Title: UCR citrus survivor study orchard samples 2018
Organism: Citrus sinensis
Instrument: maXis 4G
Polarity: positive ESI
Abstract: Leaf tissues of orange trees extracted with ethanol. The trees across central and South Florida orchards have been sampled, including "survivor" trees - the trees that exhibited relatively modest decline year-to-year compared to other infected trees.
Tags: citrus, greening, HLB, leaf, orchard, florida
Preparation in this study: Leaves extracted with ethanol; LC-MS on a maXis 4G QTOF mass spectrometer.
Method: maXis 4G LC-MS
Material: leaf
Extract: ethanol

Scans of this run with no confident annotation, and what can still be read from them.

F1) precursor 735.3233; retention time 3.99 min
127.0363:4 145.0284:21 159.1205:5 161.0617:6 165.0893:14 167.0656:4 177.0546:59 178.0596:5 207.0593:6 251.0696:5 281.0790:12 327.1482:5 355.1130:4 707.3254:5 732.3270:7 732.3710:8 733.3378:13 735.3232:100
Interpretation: Likely formula C37H44N8O7 ([M+Na]+, ion C37H44N8NaO7+). This scan alone may not settle the call. Confidence 0.75.
Peaks:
- 735.3232: C37H44N8NaO7+ (precursor)
- 707.3254: C36H44N8NaO6+ loss of CO
- 177.0546: C10H9O3+
- 165.0893: C8H11N3O+•
- 145.0284: C9H5O2+

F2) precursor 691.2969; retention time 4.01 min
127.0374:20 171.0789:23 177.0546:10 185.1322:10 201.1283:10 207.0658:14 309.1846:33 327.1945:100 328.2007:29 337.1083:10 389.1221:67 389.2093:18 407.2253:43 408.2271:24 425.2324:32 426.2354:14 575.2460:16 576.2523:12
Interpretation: Formula candidates: C37H47N4O5S2+ (100% of fragment height). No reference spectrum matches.

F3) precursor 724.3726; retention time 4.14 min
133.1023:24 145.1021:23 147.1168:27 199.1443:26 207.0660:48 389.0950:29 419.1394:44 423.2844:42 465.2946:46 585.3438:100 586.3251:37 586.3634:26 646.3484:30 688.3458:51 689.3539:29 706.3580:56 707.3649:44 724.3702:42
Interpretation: Fragments with one fitting formula: 147.1168 C11H15+. No confident formula. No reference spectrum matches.
